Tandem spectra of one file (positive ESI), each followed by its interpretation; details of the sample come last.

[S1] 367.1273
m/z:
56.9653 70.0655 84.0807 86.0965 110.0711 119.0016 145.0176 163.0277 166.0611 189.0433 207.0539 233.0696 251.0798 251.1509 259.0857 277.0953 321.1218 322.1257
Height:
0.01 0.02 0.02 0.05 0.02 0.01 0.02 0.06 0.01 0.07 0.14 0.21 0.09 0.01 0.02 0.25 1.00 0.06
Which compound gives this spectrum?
Tentative formulas, best first: C12H23N4O7S+ 0.24. Mass differences fit CH2O2 to 321.1218. Eluted at 1.1 min.

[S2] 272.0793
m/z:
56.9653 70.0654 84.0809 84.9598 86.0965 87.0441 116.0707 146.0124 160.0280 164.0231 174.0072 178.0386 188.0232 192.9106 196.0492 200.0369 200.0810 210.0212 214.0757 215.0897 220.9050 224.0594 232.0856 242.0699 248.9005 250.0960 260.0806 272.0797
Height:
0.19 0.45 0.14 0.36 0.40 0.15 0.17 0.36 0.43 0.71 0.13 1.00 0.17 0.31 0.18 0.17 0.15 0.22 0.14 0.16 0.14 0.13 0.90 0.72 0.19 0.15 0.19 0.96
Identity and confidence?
Reads as metal adduct ion. (p = 0.52). Eluted at 1.0 min.

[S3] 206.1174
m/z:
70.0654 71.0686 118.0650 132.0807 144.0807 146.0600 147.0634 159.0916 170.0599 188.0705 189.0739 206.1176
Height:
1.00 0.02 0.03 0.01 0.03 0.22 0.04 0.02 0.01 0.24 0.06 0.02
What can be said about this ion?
Likely formula C12H15NO2 ([M+H]+, ion C12H16NO2+). (p = 0.87). Eluted at 1.0 min.
Fragment ions: 70.0654: C4H8N+; 146.0600: C9H8NO+; 206.1176: C12H16NO2+ (precursor)
Ranked candidates for C12H15NO2 [M+H]+: (3-methylphenyl) pyrrolidine-2-carboxylate, Cc1cccc(OC(=O)C2CCCN2)c1 0.38; (4-methylphenyl) pyrrolidine-2-carboxylate, Cc1ccc(OC(=O)C2CCCN2)cc1 0.08; something else 0.54

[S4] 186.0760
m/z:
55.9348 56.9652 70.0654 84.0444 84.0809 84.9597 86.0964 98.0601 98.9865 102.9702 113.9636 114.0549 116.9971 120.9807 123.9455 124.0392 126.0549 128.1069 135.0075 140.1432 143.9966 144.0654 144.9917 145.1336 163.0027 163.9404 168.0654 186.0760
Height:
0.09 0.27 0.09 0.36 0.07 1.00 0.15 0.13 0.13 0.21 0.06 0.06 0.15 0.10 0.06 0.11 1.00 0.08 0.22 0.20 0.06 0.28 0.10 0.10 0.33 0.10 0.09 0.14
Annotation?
Ion formula C8H12NO4+; adduct and structure open. Some main peaks are unassigned, so the spectrum may be mixed. Eluted at 1.2 min.

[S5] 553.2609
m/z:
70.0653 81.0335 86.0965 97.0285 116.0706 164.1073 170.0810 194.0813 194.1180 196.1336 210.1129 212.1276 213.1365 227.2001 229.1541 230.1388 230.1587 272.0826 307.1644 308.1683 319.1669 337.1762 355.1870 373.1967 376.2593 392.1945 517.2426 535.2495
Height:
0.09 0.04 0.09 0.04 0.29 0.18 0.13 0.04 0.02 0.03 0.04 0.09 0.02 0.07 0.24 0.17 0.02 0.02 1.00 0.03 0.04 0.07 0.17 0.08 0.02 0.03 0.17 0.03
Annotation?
Mass differences fit C12H20O10 to 229.1541. Fragments with one fitting formula: 164.1073 C10H14NO+, 116.0706 C5H10NO2+, 86.0965 C5H12N+, 70.0653 C4H8N+. Eluted at 1.0 min.

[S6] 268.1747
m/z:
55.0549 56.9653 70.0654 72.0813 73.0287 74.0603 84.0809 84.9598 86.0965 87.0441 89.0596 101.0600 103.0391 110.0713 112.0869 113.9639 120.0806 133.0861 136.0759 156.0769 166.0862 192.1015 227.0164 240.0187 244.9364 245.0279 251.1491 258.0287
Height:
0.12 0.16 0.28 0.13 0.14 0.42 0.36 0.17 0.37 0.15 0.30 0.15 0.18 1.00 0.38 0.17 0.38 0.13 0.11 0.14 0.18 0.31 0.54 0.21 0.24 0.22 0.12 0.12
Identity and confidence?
Best ion formula, uncertain: C11H26NO6+. This spectrum alone may not be enough to confirm it. (p = 0.55). Eluted at 1.0 min.
Fragment ions: 55.0549: C4H7+; 73.0287: C3H5O2+; 87.0441: C4H7O2+; 89.0596: C4H9O2+; 101.0600: C5H9O2+; 103.0391: C4H7O3+; 166.0862: C9H12NO2+; 251.1491: C11H23O6+

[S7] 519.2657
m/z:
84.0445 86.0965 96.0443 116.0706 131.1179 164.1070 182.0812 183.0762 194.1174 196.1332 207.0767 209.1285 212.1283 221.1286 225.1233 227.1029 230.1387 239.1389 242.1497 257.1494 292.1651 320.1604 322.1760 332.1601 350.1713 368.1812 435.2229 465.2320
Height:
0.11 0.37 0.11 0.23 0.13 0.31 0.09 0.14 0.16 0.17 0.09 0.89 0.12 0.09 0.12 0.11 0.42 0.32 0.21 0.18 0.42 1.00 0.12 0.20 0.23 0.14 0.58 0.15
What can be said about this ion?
Tentative formulas, best first: C22H39N4O10+ 0.09. Fragments with one fitting formula: 164.1070 C10H14NO+, 131.1179 C6H15N2O+, 116.0706 C5H10NO2+, 96.0443 C5H6NO+, 86.0965 C5H12N+, 84.0445 C4H6NO+. Possible markers: 86.0965 (leucine or isoleucine immonium). Eluted at 1.1 min.

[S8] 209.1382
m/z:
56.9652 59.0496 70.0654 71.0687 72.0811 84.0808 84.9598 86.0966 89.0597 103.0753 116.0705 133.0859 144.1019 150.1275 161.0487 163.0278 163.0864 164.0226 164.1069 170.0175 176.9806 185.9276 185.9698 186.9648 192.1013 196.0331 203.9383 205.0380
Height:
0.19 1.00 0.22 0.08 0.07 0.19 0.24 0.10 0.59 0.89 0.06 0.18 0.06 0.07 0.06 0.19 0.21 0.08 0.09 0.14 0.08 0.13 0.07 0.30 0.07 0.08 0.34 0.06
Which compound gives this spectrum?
Fragments with one fitting formula: 164.1069 C10H14NO+, 144.1019 C7H14NO2+, 103.0753 C5H11O2+, 89.0597 C4H9O2+, 86.0966 C5H12N+, 84.0808 C5H10N+, 72.0811 C4H10N+, 70.0654 C4H8N+, 59.0496 C3H7O+. Possible markers: 89.0597 (polyethylene glycol unit), 84.0808 (lysine or pipecolate immonium), 70.0654 (proline immonium). Eluted at 1.1 min.

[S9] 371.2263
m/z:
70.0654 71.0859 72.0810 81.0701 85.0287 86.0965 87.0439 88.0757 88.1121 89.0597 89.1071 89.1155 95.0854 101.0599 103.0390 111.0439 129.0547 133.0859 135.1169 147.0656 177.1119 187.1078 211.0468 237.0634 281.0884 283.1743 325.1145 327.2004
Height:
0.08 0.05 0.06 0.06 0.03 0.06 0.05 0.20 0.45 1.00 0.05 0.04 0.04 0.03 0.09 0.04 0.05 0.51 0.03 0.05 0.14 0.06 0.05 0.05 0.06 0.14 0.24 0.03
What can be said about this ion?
Likely Octaethylene glycol, OCCOCCOCCOCCOCCOCCOCCOCCO (C16H34O9, [M+H]+). (p = 0.82). Eluted at 1.2 min.
Fragment ions: 71.0859: C5H11+; 81.0701: C6H9+; 87.0439: C4H7O2+; 89.0597: C4H9O2+; 95.0854: C7H11+; 103.0390: C4H7O3+; 129.0547: C6H9O3+; 147.0656: C6H11O4+; 177.1119: C8H17O4+; 283.1743: C12H27O7+
Ranked candidates for C16H34O9 [M+H]+: Octaethylene glycol, OCCOCCOCCOCCOCCOCCOCCOCCO 0.82; something else 0.18

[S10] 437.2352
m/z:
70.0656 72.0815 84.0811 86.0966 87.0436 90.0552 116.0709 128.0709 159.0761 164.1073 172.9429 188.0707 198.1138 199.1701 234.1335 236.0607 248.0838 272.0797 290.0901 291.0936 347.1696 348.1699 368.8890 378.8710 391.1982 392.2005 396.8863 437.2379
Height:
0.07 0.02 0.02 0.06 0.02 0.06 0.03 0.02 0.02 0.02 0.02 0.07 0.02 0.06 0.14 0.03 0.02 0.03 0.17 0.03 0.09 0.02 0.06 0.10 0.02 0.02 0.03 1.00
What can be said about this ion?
Fragments with one fitting formula: 164.1073 C10H14NO+, 159.0761 C6H11N2O3+, 128.0709 C6H10NO2+, 116.0709 C5H10NO2+, 90.0552 C3H8NO2+, 87.0436 C4H7O2+, 86.0966 C5H12N+, 84.0811 C5H10N+, 72.0815 C4H10N+, 70.0656 C4H8N+. Possible markers: 86.0966 (leucine or isoleucine immonium), 70.0656 (proline immonium). Eluted at 1.0 min.

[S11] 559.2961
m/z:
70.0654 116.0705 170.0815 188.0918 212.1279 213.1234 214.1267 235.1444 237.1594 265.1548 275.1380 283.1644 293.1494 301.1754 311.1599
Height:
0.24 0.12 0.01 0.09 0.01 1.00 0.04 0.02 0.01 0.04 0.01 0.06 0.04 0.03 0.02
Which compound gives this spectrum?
Fragments with one fitting formula: 116.0705 C5H10NO2+, 70.0654 C4H8N+. Possible markers: 70.0654 (proline immonium). Eluted at 1.1 min.

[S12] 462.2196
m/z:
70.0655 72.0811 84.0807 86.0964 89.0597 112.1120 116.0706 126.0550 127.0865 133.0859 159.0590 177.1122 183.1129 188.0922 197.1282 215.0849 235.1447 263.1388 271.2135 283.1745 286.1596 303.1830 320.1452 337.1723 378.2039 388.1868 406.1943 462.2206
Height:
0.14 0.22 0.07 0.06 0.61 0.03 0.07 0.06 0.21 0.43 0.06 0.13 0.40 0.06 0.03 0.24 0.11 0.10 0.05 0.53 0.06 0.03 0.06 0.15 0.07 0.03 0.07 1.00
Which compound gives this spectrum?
Likely formula C18H31N5O9 ([M+H]+, ion C18H32N5O9+). This scan alone may not settle the call. (p = 0.78). Eluted at 1.1 min.
Fragment ions: 70.0655: C4H8N+; 72.0811: C4H10N+; 84.0807: C5H10N+; 86.0964: C5H12N+; 89.0597: C4H9O2+; 112.1120: C7H14N+; 116.0706: C5H10NO2+; 126.0550: C6H8NO2+; 127.0865: C6H11N2O+; 177.1122: C8H17O4+; 183.1129: C9H15N2O2+; 197.1282: C10H17N2O2+; 235.1447: C13H19N2O2+; 263.1388: C14H19N2O3+; 271.2135: C13H27N4O2+; 283.1745: C12H27O7+; 286.1596: C9H24N3O7+; 320.1452: C12H22N3O7+; 337.1723: C12H25N4O7+; 462.2206: C18H32N5O9+ (precursor)

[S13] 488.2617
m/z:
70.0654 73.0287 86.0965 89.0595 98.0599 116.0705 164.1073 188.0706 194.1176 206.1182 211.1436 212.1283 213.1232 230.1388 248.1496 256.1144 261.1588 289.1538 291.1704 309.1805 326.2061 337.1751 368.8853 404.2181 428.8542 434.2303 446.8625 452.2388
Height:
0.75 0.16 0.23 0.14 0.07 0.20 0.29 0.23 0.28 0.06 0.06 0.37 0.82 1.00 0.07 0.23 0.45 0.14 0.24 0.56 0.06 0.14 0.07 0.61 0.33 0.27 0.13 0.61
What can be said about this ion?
Likely formula C22H37N3O9 ([M+H]+, ion C22H38N3O9+). (p = 0.81). Eluted at 1.1 min.
Fragment ions: 70.0654: C4H8N+; 73.0287: C3H5O2+; 86.0965: C5H12N+; 89.0595: C4H9O2+; 98.0599: C5H8NO+; 116.0705: C5H10NO2+; 164.1073: C10H14NO+; 188.0706: C11H10NO2+; 194.1176: C11H16NO2+; 206.1182: C12H16NO2+; 211.1436: C11H19N2O2+; 212.1283: C11H18NO3+; 213.1232: C10H17N2O3+; 230.1388: C11H20NO4+; 248.1496: C11H22NO5+; 256.1144: C7H18N3O7+; 261.1588: C15H21N2O2+; 291.1704: C16H23N2O3+; 309.1805: C16H25N2O4+; 326.2061: C16H28N3O4+; 337.1751: C17H25N2O5+; 404.2181: C21H30N3O5+; 434.2303: C22H32N3O6+; 452.2388: C22H34N3O7+
Ranked candidates for C22H37N3O9 [M+H]+: CC(C)CC(NCC(=O)C(O)C(O)C(O)CO)C(=O)N1CCCC1C(=O)N1CCCC1C(=O)O (in silico) 0.09; CCC(C)C(NCC(=O)C(O)C(O)C(O)CO)C(=O)N1CCCC1C(=O)N1CCCC1C(=O)O (in silico) 0.05; something else 0.86

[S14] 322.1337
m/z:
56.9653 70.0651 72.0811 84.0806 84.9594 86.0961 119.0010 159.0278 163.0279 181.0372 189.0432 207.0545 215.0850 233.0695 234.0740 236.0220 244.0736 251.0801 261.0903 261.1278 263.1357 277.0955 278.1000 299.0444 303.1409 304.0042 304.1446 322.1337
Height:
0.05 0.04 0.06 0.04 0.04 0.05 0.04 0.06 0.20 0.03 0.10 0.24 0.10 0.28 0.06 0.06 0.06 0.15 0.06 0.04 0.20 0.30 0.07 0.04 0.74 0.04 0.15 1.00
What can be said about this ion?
Fragments with one fitting formula: 86.0961 C5H12N+, 84.0806 C5H10N+, 72.0811 C4H10N+, 70.0651 C4H8N+. Eluted at 1.1 min.

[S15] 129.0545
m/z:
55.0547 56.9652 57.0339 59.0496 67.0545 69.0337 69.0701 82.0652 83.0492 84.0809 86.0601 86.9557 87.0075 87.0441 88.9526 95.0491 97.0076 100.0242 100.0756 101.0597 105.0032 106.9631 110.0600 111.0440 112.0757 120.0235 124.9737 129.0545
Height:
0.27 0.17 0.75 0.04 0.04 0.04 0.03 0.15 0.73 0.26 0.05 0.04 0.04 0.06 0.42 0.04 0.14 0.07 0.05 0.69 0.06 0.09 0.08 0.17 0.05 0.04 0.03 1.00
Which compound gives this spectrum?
Mass differences fit H2O to 111.0440, CO to 101.0597, CH2O2 to 83.0492, C2H2O3 to 55.0547. Fragments with one fitting formula: 111.0440 C6H7O2+, 101.0597 C5H9O2+, 95.0491 C6H7O+, 87.0441 C4H7O2+, 83.0492 C5H7O+, 69.0337 C4H5O+, 59.0496 C3H7O+, 57.0339 C3H5O+, 55.0547 C4H7+. Eluted at 1.1 min.

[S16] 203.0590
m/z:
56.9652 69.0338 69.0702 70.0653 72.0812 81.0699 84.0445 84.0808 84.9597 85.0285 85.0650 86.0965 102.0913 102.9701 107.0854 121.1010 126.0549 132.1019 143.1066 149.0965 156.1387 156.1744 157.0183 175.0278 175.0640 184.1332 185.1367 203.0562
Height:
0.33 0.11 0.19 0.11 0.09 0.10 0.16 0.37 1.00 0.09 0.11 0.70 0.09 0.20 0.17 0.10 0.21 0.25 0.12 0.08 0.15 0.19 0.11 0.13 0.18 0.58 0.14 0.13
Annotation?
Mass differences fit CO to 175.0640, C2H4 to 175.0278, C2H6O to 157.0183. Fragments with one fitting formula: 126.0549 C6H8NO2+, 102.0913 C5H12NO+, 86.0965 C5H12N+, 85.0650 C5H9O+, 85.0285 C4H5O2+, 84.0808 C5H10N+, 84.0445 C4H6NO+, 81.0699 C6H9+, 72.0812 C4H10N+, 70.0653 C4H8N+, 69.0702 C5H9+, 69.0338 C4H5O+. Possible markers: 86.0965 (leucine or isoleucine immonium), 84.0808 (lysine or pipecolate immonium), 84.0445 (glutamate or glutamine fragment). Eluted at 1.0 min.

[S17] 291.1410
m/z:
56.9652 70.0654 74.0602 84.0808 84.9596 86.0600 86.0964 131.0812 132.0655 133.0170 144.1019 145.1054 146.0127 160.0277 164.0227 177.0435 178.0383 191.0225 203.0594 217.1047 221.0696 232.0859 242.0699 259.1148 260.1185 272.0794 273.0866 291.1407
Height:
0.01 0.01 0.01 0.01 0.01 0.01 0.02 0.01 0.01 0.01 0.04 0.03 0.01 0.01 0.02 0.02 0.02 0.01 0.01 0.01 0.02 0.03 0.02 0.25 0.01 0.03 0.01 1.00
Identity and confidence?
Mass differences fit CH4O to 259.1148. Fragments with one fitting formula: 144.1019 C7H14NO2+, 86.0964 C5H12N+. Eluted at 1.0 min.

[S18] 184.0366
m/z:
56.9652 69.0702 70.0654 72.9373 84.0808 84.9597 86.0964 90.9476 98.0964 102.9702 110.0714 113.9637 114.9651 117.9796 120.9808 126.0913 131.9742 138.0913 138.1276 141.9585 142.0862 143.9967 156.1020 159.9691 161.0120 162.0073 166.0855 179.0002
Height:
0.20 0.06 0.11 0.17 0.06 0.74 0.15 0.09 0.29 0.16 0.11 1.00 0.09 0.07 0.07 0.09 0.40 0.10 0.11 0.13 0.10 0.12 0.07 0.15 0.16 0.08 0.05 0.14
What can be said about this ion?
Reads as inorganic or metal-containing ion. (p = 0.80). Eluted at 1.0 min.

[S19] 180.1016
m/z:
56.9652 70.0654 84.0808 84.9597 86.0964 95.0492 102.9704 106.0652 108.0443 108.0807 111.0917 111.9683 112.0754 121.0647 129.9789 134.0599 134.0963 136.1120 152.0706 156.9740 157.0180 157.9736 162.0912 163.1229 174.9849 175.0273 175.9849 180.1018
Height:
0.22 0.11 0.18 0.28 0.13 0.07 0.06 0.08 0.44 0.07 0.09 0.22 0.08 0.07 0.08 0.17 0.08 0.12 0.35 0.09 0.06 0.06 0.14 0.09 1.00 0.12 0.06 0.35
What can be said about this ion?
Likely formula C10H13NO2 ([M+H]+, ion C10H14NO2+). Eluted at 1.0 min.

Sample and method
Organism: Homo sapiens
Acquired on: Q Exactive
Study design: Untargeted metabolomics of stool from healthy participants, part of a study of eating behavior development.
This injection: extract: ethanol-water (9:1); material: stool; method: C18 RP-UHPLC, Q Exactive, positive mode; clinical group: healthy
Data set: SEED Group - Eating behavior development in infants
Tags: Metabolomics
